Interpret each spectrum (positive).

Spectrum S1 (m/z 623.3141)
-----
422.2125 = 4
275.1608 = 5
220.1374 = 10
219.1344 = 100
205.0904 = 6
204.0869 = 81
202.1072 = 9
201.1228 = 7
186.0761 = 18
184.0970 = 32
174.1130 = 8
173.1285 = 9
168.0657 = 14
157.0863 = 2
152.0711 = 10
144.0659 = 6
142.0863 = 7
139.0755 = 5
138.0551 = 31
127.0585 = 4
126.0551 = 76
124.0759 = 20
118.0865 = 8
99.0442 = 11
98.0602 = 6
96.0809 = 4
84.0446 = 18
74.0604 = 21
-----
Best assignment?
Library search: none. No formula scored well. Fragments with one fitting formula: 144.0659 C6H10NO3+, 118.0865 C5H12NO2+, 84.0446 C4H6NO+, 74.0604 C3H8NO+. Eluted at 33 s.

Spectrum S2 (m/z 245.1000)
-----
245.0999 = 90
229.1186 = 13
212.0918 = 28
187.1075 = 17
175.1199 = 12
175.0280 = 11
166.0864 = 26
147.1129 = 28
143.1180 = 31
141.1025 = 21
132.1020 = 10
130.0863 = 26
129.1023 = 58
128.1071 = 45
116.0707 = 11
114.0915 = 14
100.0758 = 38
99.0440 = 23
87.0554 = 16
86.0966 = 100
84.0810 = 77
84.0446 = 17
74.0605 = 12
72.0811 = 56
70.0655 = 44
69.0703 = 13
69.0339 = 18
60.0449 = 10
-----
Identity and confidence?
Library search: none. No formula scored well. Fragments with one fitting formula: 116.0707 C5H10NO2+, 87.0554 C3H7N2O+, 86.0966 C5H12N+, 84.0810 C5H10N+, 84.0446 C4H6NO+, 74.0605 C3H8NO+, 72.0811 C4H10N+, 70.0655 C4H8N+, 69.0703 C5H9+, 60.0449 C2H6NO+. Eluted at 31 s.

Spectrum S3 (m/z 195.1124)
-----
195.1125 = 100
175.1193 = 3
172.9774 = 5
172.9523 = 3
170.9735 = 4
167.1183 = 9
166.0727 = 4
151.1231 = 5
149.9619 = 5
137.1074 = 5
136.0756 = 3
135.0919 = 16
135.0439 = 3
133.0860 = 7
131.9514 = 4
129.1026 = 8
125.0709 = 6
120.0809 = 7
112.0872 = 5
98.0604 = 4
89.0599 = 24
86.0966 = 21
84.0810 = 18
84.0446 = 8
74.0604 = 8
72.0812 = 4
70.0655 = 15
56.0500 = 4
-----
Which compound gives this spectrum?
Ion formula probably C10H15N2O2+. Confidence 0.81. Eluted at 33 s.
Fragment ions: 56.0500: C3H6N+ (loss of C7H9NO2) | 70.0655: C4H8N+ (loss of C6H7NO2) | 72.0812: C4H10N+ (loss of C6H5NO2) | 74.0604: C3H8NO+ (loss of C7H7NO) | 84.0446: C4H6NO+ (loss of C6H9NO) | 84.0810: C5H10N+ (loss of C5H5NO2) | 86.0966: C5H12N+ (loss of C5H3NO2) | 98.0604: C5H8NO+ (loss of C5H7NO) | 120.0809: C8H10N+ (loss of C2H5NO2) | 125.0709: C6H9N2O+ (loss of C4H6O) | 129.1026: C6H13N2O+ (loss of C4H2O) | 135.0439: C8H7O2+ (loss of C2H8N2) | 135.0919: C8H11N2+ (loss of C2H4O2) | 136.0756: C8H10NO+ (loss of C2H5NO) | 137.1074: C8H13N2+ (loss of C2H2O2) | 151.1231: C9H15N2+ (loss of CO2) | 166.0727: C8H10N2O2+• | 167.1183: C9H15N2O+ (loss of CO) | 195.1125: C10H15N2O2+ (precursor)
Ranked candidates for C10H14N2O2 [M+H]+: O=C1C2CCCN2C(=O)C2CCCN12 (7%) | CC(=O)N(C)C1C2CN3C=CC(O2)C13 (3%) | not listed (90%)

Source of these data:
Species: Rattus norvegicus
Acquired on: Q Exactive
Study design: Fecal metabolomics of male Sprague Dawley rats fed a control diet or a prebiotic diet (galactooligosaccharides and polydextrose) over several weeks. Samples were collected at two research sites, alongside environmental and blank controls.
This injection: material: feces
Dataset: ONR RatStudy
MassIVE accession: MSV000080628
